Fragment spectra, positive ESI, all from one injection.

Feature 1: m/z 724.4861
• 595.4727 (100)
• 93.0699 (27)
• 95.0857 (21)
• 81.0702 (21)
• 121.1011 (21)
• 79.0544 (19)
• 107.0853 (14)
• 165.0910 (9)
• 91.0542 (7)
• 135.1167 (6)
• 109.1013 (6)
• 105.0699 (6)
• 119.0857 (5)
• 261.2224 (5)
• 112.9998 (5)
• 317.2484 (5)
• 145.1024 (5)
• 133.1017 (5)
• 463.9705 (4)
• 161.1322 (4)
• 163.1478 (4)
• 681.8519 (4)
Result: Tentative composition C38H72NNaO8P+. This ion alone may not settle the call. Confidence 0.78. Eluted at 395 s.

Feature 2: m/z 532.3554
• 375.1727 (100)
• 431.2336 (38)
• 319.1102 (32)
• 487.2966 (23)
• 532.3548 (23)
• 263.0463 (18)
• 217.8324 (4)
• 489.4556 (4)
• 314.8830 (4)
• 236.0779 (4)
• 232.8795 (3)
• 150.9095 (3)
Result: Mass differences fit C2H7N to 487.2966. Tentative formulas, best first: C31H51NO4P+ (score 0.32, explains 73%). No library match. Eluted at 399 s.

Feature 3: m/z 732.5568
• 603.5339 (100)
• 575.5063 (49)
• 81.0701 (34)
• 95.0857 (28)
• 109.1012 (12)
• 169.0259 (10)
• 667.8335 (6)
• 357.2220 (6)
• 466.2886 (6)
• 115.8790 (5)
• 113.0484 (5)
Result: Likely formula C40H75O8P ([M+NH4]+, ion C40H79NO8P+). A better scan would help confirm this. Confidence 0.77. Eluted at 401 s.
Candidates for C40H75O8P [M+NH4]+, with the chance of each: CCCCCC=CCC=CCCCCCCCC(=O)OC(COC(=O)CCCCCCCCCCCCCCC)COP(=O)(O)OCCC (25%) | CCCCCC=CCC=CCCCCCCCCCC(=O)OC(COC(=O)CCCCCCCCCCCCCCC)COP(=O)(O)OC (11%) | CCCCCCCCC=CCCCCCCCC(=O)OCC(COP(=O)(O)OC)OC(=O)CCCCCCCC=CCCCCCCCC (8%) | none of these (56%)

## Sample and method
Organism or sample type: Cucumis melo
MS platform: Q Exactive
Treatment: Pseudomonas 3610
Material: root
Data set: bacterized plants
Repository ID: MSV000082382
